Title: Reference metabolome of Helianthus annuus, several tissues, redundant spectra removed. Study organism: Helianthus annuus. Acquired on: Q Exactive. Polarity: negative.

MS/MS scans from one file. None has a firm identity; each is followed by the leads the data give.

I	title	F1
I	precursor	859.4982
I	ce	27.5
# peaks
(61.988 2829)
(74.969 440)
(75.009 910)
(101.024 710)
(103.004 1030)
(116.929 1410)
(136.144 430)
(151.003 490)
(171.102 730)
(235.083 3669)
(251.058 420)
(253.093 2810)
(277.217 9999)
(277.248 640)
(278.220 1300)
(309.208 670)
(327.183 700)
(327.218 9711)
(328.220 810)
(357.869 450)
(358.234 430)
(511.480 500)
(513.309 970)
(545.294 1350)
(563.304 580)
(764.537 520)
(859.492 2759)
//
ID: Low-mass fragments fit 103.004 C3H3O4-, 101.024 C4H5O3-, 75.009 C2H3O3-. No confident formula. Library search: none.

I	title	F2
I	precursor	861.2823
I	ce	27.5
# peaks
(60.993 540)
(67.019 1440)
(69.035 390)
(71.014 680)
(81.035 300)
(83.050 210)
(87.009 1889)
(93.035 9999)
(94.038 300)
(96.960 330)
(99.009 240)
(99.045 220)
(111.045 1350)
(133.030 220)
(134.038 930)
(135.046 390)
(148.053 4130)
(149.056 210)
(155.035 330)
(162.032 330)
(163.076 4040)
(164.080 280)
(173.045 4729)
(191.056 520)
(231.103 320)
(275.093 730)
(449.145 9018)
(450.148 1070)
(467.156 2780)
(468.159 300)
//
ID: Low-mass fragments fit 111.045 C6H7O2-, 93.035 C6H5O-, 87.009 C3H3O3-, 71.014 C3H3O2-, 67.019 C4H3O-. No confident formula. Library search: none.

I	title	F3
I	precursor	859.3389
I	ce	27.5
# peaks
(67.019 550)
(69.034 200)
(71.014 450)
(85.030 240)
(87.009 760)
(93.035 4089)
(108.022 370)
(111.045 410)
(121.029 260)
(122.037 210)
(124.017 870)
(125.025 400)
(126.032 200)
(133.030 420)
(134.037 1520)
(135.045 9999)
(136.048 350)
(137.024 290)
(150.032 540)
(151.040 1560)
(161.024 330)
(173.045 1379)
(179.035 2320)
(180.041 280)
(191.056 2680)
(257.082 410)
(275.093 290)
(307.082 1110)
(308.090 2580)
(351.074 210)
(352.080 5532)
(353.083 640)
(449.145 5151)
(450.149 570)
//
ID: Low-mass fragments fit 151.040 C8H7O3-, 93.035 C6H5O-, 87.009 C3H3O3-, 67.019 C4H3O-. No confident formula. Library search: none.
